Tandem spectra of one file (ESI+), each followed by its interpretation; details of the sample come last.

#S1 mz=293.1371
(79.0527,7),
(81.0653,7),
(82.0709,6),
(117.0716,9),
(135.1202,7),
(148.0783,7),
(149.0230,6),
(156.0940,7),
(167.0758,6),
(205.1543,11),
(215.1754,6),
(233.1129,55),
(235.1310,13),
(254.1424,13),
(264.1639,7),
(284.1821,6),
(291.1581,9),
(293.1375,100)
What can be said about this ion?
Ion formula probably C14H22NaO5+. A better scan would help confirm this. Eluted at 3.3 min.

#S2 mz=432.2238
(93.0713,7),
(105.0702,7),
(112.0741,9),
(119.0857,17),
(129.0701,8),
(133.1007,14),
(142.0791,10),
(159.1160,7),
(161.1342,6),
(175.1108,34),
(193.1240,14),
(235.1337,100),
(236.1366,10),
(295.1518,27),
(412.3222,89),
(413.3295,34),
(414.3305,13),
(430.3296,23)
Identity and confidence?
Ion formula probably C20H34NO9+. Eluted at 3.3 min.

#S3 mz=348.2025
(79.0545,14) [C6H7+],
(87.0435,21) [C4H7O2+],
(93.0704,61) [C7H9+],
(94.0732,14),
(95.0487,22) [C6H7O+],
(96.0607,10),
(107.0854,23) [C8H11+],
(108.0870,11),
(109.1021,28) [C8H13+],
(110.0714,10),
(121.1026,11),
(151.1124,100) [C10H15O+],
(152.1132,23),
(165.0695,23) [C13H9+],
(211.1327,90) [C12H19O3+],
(212.1345,20),
(316.2082,10),
(346.2527,11)
Which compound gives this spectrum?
Likely formula C16H26O7 ([M+NH4]+, ion C16H30NO7+). Estimated probability 0.76. Eluted at 3.3 min.
Chance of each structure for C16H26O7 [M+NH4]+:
- p-Mentha-1,8-diene-6,7-diol 7-glucoside, C=C(C)C1CC=C(COC2OC(CO)C(O)C(O)C2O)C(O)C1, p=14%
- Iridodial glucoside, CC1=COC(OC2OC(CO)C(O)C(O)C2O)C2C(C)CCC12, p=9%
- CC(=O)OCC1OC(C(C)(C)C)C(OC(C)=O)C1(C)OC(C)=O, p=8%
- none of these, p=69%

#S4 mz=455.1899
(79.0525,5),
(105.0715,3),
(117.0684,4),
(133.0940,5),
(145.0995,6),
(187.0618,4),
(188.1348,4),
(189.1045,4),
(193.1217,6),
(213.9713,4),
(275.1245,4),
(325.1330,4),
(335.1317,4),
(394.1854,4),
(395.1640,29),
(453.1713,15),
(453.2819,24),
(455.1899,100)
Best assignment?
Ion formula probably C20H32NaO10+. Eluted at 3.3 min.

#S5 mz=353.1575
(93.0692,3) [C7H9+],
(109.1033,2),
(133.1025,4),
(151.1147,4),
(152.1145,2),
(185.0275,5),
(199.0395,2),
(211.1349,4),
(231.0714,2),
(233.1142,10) [C12H18NaO3+],
(235.1357,6),
(293.1372,31) [C14H22NaO5+],
(294.1402,2),
(306.2050,2),
(329.1828,2),
(333.1500,2),
(351.1454,4),
(353.1568,100) [C16H26NaO7+ (precursor)]
Annotation?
Ion formula probably C16H26NaO7+. Estimated probability 0.83. Eluted at 3.3 min.

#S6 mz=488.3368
(89.0598,6),
(93.0722,6),
(121.0636,9),
(123.0813,8) [C8H11O+],
(141.0882,7),
(161.1332,18) [C12H17+],
(187.1451,6),
(271.2068,24) [C19H27O+],
(272.2072,13),
(382.2833,6),
(410.3095,16),
(411.3129,10),
(428.3177,55) [C27H42NO3+],
(429.3200,15),
(470.3339,14),
(485.3066,13),
(486.3066,8),
(488.3377,100) [C29H46NO5+ (precursor)]
What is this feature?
Ion formula probably C29H46NO5+. Estimated probability 0.69. Eluted at 3.4 min.

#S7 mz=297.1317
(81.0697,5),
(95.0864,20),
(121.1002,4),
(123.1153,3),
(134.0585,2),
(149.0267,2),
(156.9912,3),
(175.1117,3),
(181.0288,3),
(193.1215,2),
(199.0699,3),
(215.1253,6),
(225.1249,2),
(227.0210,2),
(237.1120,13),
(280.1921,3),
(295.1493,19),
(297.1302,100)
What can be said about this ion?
Ion formula probably C13H22NaO6+. Eluted at 3.4 min.

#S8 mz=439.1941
(105.0683,2),
(119.0872,3),
(161.0950,1),
(161.1360,2),
(176.1142,2),
(237.1552,2),
(297.1692,2) [C16H25O5+],
(317.1410,2),
(319.1511,4) [C16H24NaO5+],
(377.1578,5),
(378.1552,1),
(379.1725,23) [C18H28NaO7+],
(380.1765,3),
(419.7834,2),
(437.1814,8),
(437.2419,3),
(437.2855,2),
(439.1952,100) [C20H32NaO9+ (precursor)]
Which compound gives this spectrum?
Ion formula probably C20H32NaO9+. Estimated probability 0.85. Eluted at 3.4 min.

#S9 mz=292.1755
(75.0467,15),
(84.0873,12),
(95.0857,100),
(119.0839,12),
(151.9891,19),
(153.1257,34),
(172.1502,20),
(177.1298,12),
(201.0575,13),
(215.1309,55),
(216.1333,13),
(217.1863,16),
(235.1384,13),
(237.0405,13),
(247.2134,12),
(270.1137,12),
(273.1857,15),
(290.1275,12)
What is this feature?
Ion formula probably C13H26NO6+. A better scan would help confirm this. Some main peaks are unassigned, so the spectrum may be mixed. Eluted at 3.4 min.

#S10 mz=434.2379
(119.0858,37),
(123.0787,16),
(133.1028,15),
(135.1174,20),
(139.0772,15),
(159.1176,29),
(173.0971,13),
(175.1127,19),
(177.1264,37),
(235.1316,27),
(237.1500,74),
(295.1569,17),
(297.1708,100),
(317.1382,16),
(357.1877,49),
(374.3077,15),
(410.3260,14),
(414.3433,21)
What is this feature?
Ion formula probably C20H36NO9+. This ion alone may not settle the call. Eluted at 3.4 min.

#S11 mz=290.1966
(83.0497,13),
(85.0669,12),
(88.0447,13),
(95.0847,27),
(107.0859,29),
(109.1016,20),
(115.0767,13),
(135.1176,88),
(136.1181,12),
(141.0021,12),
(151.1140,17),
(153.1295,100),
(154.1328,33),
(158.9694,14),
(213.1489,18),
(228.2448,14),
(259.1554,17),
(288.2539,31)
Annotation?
Ion formula probably C14H28NO5+. Some main peaks are unassigned, so the spectrum may be mixed. Eluted at 3.4 min.

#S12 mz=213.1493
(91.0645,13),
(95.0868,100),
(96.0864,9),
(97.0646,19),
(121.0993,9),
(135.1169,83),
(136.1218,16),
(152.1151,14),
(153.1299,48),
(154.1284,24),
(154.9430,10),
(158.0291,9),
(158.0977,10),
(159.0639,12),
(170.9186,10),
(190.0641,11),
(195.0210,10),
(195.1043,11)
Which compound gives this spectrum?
Ion formula C12H21O3+; adduct and structure open. Eluted at 3.4 min.

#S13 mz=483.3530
(79.0516,6),
(86.0961,6),
(87.0436,9) [C4H7O2+],
(101.0949,6),
(115.0720,7),
(117.0908,100) [C6H13O2+],
(133.0841,10),
(134.0919,7),
(164.1044,6),
(173.1141,7),
(175.1334,26) [C9H19O3+],
(176.1376,15),
(224.1625,7),
(256.0981,6),
(332.1809,6),
(481.1998,10),
(481.2657,16),
(483.3532,6) [C24H51O9+ (precursor)]
Annotation?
[M+H]+ of C24H50O9, probably PPG (8), CC(O)COC(C)COC(C)COC(C)COC(C)COC(C)COC(C)COC(C)CO. Class: Organooxygen compounds. Estimated probability 0.83. Eluted at 3.4 min.
Chance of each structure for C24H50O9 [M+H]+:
- PPG (8), CC(O)COC(C)COC(C)COC(C)COC(C)COC(C)COC(C)COC(C)CO, p=83%
- CC(O)COC(C)COC(C)COC(C)COCC(C)OCC(C)OCC(C)OCC(C)O, p=5%
- none of these, p=12%

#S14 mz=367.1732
(81.0701,3) [C6H9+],
(105.0678,3),
(107.0849,9) [C8H11+],
(131.0874,2),
(147.1178,6) [C11H15+],
(165.1290,8),
(183.1379,3) [C11H19O2+],
(225.1486,6) [C13H21O3+],
(246.0837,3),
(247.1296,15) [C13H20NaO3+],
(307.1518,57) [C15H24NaO5+],
(308.1590,3),
(309.1575,3),
(347.1774,3),
(349.1494,2),
(365.1675,5),
(367.1731,100)
What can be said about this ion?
Likely formula C17H28O7 ([M+Na]+, ion C17H28NaO7+). Estimated probability 0.90. Eluted at 3.4 min.

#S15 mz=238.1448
(109.0625,5),
(136.1137,8),
(148.0775,10),
(162.0932,5),
(165.0722,6),
(178.1235,98) [C11H16NO+],
(179.1245,8),
(238.1446,100) [C13H20NO3+ (precursor)]
Annotation?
Likely formula C13H19NO3 ([M+H]+, ion C13H20NO3+). A better scan would help confirm this. Estimated probability 0.82. Eluted at 3.5 min.

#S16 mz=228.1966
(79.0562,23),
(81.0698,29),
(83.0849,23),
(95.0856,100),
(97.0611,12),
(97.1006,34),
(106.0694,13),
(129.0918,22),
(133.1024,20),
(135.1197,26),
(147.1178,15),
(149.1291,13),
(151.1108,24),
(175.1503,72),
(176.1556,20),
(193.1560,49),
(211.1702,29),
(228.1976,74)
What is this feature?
Precursor loses NH3 to 211.1702. Small ions: 129.0918 C7H13O2+, 97.1006 C7H13+, 95.0856 C7H11+, 83.0849 C6H11+, 81.0698 C6H9+. No confident formula. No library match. Eluted at 3.5 min.

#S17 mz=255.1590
(81.0680,6),
(91.0552,7) [C7H7+],
(105.0737,6),
(109.1027,10),
(111.0750,6),
(113.0584,6),
(121.0707,6),
(135.0826,6),
(135.1163,9) [C10H15+],
(151.1445,8),
(189.1298,6),
(191.1428,8) [C13H19O+],
(195.1379,100) [C12H19O2+],
(196.1396,18),
(199.1006,6),
(217.1067,6),
(237.1840,15),
(255.1583,20) [C14H23O4+ (precursor)]
What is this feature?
Ion formula probably C14H23O4+. Estimated probability 0.82. Eluted at 3.5 min.

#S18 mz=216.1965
(156.1764,14),
(174.1857,100) [C10H24NO+],
(175.1899,12),
(198.1842,15),
(216.1966,96) [C12H26NO2+ (precursor)]
Identity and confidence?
Likely formula C12H25NO2 ([M+H]+, ion C12H26NO2+). A better scan would help confirm this. Estimated probability 0.91. Eluted at 3.5 min.
Chance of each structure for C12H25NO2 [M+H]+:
- NAE 10:0, CCCCCCCCCC(=O)NCCO, p=25%
- CC(=O)NCCCCCCCCCCO (in silico), p=4%
- none of these, p=71%

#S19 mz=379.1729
(93.0704,9) [C7H9+],
(107.0883,4),
(121.1029,5),
(135.1176,7) [C10H15+],
(159.1190,5),
(177.1274,21) [C12H17O+],
(195.1268,4),
(227.0415,4),
(238.1512,4),
(259.1307,11) [C14H20NaO3+],
(260.1426,5),
(297.1764,6),
(319.1524,41) [C16H24NaO5+],
(320.1519,9),
(321.1729,20),
(340.3535,4),
(377.2306,11),
(379.1732,100) [C18H28NaO7+ (precursor)]
What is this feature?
Ion formula probably C18H28NaO7+. Estimated probability 0.59. Eluted at 3.5 min.

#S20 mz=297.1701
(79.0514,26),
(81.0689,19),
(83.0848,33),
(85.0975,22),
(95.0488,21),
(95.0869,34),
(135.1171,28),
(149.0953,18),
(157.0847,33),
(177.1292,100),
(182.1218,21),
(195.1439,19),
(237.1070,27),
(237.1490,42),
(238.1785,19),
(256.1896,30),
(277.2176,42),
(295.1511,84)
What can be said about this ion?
Ion formula probably C16H25O5+. Some main peaks are unassigned, so the spectrum may be mixed. Eluted at 3.6 min.

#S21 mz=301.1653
(79.0547,35) [C6H7+],
(81.0705,12) [C6H9+],
(83.0492,7) [C5H7O+],
(91.0549,6) [C7H7+],
(93.0696,42) [C7H9+],
(95.0842,7),
(105.0449,7),
(105.0692,10) [C8H9+],
(119.0848,7) [C9H11+],
(121.1018,100) [C9H13+],
(122.1034,11),
(125.1011,6),
(143.0695,7) [C7H11O3+],
(161.1323,7) [C12H17+],
(179.1477,9),
(181.1214,7),
(199.1390,6),
(299.1790,24)
Which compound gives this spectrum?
Likely formula C15H24O6 ([M+H]+, ion C15H25O6+). Estimated probability 0.85. Eluted at 3.6 min.

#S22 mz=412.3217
(114.0906,3) [C6H12NO+],
(121.1018,3) [C9H13+],
(124.1133,5),
(126.1265,3),
(133.1046,3),
(143.0891,2),
(145.1015,10) [C11H13+],
(147.1153,2),
(173.0974,3),
(175.1124,4) [C12H15O+],
(211.1454,2),
(225.1660,3),
(251.1810,5),
(253.1962,3) [C19H25+],
(269.1908,14) [C19H25O+],
(394.3096,14) [C27H40NO+],
(395.3113,5),
(412.3216,100) [C27H42NO2+ (precursor)]
Which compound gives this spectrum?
Ion formula C27H42NO2+; adduct and structure open. A better scan would help confirm this. Estimated probability 0.93. Eluted at 3.6 min.

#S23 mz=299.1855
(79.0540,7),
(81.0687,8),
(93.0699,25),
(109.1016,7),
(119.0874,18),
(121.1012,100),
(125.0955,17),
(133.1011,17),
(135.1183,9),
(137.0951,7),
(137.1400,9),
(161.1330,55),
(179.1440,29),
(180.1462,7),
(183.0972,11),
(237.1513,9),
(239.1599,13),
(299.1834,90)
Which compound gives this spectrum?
Ranked ion formulas (unconfirmed): C16H27O5+ 0.68. Top candidate: [M+H]+ of C16H26O5. Assuming C16H27O5+: main product ions: 179.1440 C12H19O+, 161.1330 C12H17+, 133.1011 C10H13+, 125.0955 C8H13O+, 121.1012 C9H13+, 109.1016 C8H13+, 93.0699 C7H9+, 79.0540 C6H7+. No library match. Eluted at 3.6 min.

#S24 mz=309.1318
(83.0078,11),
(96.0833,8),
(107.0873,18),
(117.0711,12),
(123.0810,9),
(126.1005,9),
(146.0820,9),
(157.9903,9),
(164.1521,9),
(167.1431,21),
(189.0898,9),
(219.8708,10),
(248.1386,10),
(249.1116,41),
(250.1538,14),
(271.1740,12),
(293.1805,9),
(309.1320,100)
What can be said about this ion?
Ion formula probably C14H22NaO6+. A better scan would help confirm this. Eluted at 3.6 min.

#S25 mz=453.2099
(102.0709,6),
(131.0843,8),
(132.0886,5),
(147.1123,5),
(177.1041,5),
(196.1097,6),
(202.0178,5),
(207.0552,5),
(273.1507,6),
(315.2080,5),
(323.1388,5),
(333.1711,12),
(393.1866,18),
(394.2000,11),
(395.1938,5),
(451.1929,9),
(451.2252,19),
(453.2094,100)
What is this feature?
Ion formula probably C21H34NaO9+. A better scan would help confirm this. Eluted at 3.7 min.

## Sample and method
Species: Homo sapiens
MS platform: maXis
Preparation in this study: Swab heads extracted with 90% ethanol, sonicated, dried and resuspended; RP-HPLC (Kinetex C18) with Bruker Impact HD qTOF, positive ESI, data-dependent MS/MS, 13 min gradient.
Material: feces (swab extract)
Method: RP C18 LC-MS/MS positive, maXis qTOF
Extract: 90% ethanol
Dataset: AMG 500 antibiotics 09222016
